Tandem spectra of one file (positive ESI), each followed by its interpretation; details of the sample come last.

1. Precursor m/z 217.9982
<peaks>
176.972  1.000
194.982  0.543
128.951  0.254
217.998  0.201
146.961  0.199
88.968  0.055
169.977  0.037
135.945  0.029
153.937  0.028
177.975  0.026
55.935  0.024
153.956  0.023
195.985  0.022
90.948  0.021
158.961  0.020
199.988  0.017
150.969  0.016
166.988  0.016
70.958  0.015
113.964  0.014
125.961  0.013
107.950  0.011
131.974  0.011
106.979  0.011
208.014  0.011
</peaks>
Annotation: Likely inorganic or metal-containing ion. (p = 0.80). Retention time: 12.3 min.

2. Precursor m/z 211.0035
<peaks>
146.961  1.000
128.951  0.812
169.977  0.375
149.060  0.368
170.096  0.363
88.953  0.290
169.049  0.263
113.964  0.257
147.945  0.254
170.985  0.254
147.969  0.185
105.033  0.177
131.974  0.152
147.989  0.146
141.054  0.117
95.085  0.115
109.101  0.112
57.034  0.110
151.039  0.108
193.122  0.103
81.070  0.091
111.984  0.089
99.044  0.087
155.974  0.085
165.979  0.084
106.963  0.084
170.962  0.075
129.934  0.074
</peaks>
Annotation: Likely inorganic or metal-containing ion. (p = 0.80). Retention time: 12.3 min.

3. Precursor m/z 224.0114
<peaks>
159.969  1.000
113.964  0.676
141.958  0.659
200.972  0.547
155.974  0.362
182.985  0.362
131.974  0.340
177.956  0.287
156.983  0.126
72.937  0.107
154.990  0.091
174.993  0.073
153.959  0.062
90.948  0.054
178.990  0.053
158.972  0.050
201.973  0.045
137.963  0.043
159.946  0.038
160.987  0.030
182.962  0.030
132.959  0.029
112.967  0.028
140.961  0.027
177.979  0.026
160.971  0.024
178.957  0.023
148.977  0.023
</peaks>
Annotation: Likely inorganic or metal-containing ion. (p = 0.80). Retention time: 12.2 min.

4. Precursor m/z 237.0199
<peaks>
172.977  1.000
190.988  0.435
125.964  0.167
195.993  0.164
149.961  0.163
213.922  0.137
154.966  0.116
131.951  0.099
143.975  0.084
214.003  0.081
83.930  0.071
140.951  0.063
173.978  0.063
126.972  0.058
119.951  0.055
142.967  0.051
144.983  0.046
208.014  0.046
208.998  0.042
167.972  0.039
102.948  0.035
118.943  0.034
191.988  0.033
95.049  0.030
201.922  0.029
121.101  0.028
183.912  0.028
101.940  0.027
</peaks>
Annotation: Likely inorganic or metal-containing ion. (p = 0.80). Retention time: 12.3 min.

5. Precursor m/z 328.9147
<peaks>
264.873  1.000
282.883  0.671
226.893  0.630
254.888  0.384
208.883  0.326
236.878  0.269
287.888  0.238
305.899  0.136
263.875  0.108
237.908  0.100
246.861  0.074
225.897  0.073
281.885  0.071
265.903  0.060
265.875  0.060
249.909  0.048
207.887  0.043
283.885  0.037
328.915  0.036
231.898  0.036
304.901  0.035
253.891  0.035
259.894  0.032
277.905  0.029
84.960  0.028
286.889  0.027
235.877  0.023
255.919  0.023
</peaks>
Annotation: Likely inorganic or metal-containing ion. (p = 0.80). Retention time: 12.3 min.

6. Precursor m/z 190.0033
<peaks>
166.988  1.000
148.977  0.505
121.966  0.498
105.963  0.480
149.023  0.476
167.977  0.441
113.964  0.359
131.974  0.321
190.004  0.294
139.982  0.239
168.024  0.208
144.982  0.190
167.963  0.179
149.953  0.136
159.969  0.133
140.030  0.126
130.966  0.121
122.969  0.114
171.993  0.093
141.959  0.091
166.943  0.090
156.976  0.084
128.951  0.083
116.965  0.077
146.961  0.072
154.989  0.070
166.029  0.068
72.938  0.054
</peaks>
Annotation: Likely inorganic or metal-containing ion. (p = 0.80). Retention time: 12.3 min.

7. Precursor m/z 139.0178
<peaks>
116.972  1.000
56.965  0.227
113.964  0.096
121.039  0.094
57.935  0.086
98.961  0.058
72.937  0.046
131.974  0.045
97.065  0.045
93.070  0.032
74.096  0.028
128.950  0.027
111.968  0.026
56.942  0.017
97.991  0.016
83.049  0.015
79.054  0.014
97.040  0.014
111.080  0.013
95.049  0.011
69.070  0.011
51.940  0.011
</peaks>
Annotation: Likely inorganic or metal-containing ion. (p = 0.80). Retention time: 12.2 min.

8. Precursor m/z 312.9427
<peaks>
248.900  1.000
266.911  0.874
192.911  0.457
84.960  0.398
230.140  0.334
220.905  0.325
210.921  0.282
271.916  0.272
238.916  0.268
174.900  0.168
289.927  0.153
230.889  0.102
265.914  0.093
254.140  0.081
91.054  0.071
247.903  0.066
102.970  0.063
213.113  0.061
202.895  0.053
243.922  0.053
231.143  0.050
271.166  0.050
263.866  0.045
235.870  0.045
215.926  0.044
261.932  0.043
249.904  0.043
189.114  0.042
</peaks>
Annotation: Likely inorganic or metal-containing ion. (p = 0.80). Retention time: 12.3 min.

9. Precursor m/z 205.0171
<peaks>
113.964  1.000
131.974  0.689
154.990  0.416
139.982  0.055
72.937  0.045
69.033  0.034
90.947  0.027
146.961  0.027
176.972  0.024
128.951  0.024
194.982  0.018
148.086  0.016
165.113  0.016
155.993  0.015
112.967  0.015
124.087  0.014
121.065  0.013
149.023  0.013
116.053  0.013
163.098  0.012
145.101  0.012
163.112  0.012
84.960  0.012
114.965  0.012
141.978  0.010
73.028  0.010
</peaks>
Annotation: Reads as iron adduct ion (FeC7H9N4+). (p = 0.87). Retention time: 12.2 min.

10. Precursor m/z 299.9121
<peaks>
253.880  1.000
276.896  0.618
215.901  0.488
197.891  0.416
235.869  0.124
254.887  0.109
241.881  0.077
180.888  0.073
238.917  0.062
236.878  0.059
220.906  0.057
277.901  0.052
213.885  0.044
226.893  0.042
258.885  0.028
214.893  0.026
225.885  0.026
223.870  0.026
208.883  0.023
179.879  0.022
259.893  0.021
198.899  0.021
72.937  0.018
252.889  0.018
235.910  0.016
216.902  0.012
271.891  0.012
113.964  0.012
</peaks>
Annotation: Likely inorganic or metal-containing ion. (p = 0.80). Retention time: 12.3 min.

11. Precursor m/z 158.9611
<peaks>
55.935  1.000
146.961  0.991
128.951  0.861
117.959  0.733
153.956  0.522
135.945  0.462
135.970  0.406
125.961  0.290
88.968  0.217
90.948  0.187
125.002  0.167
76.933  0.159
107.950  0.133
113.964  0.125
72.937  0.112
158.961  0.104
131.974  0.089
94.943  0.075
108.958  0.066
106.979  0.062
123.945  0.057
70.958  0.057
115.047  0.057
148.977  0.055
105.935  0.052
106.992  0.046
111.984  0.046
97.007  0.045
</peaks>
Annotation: Likely inorganic or metal-containing ion. (p = 0.80). Retention time: 12.3 min.

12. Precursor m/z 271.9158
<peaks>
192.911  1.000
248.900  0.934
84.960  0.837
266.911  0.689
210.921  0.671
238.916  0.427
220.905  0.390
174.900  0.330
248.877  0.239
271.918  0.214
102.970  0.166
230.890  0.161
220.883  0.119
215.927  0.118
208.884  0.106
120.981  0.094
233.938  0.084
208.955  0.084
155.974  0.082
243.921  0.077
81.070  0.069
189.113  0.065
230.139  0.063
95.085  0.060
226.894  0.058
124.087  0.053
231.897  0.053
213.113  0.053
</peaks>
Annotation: Likely inorganic or metal-containing ion. (p = 0.80). Retention time: 12.3 min.

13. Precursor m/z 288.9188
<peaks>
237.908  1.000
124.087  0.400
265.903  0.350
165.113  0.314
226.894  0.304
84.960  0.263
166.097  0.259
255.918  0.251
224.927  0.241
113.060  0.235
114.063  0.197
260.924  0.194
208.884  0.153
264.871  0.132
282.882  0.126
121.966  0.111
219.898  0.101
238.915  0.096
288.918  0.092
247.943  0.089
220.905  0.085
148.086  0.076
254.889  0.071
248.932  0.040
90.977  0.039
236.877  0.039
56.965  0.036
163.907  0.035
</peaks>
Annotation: Likely inorganic or metal-containing ion. (p = 0.80). Retention time: 12.3 min.

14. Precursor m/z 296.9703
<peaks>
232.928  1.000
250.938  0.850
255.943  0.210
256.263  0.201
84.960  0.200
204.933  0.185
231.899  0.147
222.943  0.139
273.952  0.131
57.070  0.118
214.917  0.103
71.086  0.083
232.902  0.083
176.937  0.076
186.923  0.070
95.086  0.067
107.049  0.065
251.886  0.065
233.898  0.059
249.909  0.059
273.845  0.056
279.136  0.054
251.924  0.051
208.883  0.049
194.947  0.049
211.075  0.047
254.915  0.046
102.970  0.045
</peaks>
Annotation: Likely inorganic or metal-containing ion. (p = 0.80). Retention time: 12.2 min.

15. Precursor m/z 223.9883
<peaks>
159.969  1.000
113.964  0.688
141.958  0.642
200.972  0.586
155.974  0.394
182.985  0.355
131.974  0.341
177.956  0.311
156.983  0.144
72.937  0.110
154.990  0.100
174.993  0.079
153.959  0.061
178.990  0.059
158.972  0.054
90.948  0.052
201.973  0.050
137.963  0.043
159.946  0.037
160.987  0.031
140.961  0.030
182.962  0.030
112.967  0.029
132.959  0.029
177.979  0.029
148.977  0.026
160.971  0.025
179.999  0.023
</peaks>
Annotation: Likely inorganic or metal-containing ion. (p = 0.80). Retention time: 12.2 min.

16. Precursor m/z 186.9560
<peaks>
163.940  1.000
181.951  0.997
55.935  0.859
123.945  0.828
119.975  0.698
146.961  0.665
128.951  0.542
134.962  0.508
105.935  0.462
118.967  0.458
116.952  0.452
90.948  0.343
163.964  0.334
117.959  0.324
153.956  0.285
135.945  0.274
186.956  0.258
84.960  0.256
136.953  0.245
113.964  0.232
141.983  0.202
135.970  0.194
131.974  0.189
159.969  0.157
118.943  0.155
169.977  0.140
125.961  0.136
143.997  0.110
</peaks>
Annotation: Likely inorganic or metal-containing ion. (p = 0.80). Retention time: 12.3 min.

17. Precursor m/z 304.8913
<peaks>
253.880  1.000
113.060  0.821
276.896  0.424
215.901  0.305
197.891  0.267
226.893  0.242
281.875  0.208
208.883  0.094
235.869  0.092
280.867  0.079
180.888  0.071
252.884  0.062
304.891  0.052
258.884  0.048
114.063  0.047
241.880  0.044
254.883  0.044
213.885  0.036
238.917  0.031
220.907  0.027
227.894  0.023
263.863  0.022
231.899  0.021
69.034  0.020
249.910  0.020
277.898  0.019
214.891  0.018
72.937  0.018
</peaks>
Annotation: Likely inorganic or metal-containing ion. (p = 0.80). Retention time: 12.3 min.

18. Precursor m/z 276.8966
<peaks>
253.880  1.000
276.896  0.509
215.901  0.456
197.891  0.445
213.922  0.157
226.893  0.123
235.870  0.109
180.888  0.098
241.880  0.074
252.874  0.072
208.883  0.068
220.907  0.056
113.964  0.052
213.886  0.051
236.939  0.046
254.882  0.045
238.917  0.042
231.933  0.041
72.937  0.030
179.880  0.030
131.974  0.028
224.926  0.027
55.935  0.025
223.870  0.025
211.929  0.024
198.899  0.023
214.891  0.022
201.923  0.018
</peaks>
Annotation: Likely inorganic or metal-containing ion. (p = 0.80). Retention time: 12.3 min.

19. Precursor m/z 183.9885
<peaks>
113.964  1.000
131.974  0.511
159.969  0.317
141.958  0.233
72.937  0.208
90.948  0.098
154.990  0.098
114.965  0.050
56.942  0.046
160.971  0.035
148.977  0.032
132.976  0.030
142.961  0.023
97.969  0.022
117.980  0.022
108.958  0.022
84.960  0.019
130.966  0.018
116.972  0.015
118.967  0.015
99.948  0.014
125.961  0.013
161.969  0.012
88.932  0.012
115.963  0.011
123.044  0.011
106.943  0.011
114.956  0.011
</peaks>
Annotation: Likely inorganic or metal-containing ion. (p = 0.80). Retention time: 12.3 min.

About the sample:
Source given for the study: built environment
Mass spectrometer: Q Exactive
Sample: surface location: water_fountain; material: plastic surface swab; extract: 50% ethanol; method: C18 positive ESI Q Exactive Plus; setting: research building
Data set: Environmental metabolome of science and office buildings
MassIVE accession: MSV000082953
